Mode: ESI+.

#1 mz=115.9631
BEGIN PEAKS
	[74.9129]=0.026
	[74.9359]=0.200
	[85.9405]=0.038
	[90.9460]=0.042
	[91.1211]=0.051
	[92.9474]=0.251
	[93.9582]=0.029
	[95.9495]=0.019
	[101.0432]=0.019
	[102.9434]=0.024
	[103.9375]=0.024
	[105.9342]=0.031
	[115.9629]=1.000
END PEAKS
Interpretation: Reads as inorganic or metal-containing ion. A better scan would help confirm this. RT = 14.7 min

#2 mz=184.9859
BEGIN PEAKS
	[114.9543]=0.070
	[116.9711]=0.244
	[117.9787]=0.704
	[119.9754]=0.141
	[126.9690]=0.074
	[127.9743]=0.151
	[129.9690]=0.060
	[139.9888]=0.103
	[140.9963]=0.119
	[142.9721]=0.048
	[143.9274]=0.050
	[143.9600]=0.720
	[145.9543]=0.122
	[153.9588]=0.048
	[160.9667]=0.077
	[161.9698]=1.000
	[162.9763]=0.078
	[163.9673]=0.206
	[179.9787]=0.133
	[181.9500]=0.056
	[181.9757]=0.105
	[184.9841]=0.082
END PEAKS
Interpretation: Reads as inorganic or metal-containing ion. RT = 14.7 min

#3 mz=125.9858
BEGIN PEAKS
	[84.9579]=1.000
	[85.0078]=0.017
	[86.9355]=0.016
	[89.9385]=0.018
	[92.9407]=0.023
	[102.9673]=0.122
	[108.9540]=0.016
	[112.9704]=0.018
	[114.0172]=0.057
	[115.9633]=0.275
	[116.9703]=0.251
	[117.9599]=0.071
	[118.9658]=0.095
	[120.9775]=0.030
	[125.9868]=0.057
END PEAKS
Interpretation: Reads as inorganic or metal-containing ion. RT = 14.7 min

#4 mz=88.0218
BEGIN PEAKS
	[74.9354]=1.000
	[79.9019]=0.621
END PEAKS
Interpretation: Best ion formula, uncertain: C3H6NS+. A better scan would help confirm this. RT = 14.7 min

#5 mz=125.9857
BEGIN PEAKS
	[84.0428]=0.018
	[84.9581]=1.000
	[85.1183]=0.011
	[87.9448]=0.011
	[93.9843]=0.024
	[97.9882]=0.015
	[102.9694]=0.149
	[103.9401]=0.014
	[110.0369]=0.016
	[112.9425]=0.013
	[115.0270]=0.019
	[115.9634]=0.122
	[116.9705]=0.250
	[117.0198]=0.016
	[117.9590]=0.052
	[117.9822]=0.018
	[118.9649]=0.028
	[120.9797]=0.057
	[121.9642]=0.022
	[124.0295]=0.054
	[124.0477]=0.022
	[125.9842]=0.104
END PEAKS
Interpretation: Reads as inorganic or metal-containing ion. RT = 14.7 min

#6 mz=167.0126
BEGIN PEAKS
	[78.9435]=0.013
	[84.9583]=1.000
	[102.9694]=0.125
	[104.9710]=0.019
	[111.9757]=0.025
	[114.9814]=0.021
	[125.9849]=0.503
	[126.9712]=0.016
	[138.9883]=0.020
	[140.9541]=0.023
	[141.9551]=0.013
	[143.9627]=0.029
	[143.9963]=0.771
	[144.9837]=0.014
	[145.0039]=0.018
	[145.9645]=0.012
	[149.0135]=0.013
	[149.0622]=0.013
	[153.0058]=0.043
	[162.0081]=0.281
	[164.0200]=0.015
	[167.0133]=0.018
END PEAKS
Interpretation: Reads as inorganic or metal-containing ion. RT = 14.8 min

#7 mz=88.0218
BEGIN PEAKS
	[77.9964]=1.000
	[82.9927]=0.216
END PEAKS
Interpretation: Best ion formula, uncertain: C3H6NS+. A better scan would help confirm this. RT = 14.8 min

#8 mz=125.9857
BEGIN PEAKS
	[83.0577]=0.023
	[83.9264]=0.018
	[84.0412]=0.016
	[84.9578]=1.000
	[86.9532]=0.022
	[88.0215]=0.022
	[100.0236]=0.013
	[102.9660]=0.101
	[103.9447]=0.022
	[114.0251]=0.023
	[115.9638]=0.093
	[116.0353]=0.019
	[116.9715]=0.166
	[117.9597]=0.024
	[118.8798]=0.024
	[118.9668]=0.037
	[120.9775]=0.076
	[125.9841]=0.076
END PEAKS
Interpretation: Reads as inorganic or metal-containing ion. RT = 14.8 min

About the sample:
Sample origin: Mus musculus
Mass spectrometer: maXis
Preparation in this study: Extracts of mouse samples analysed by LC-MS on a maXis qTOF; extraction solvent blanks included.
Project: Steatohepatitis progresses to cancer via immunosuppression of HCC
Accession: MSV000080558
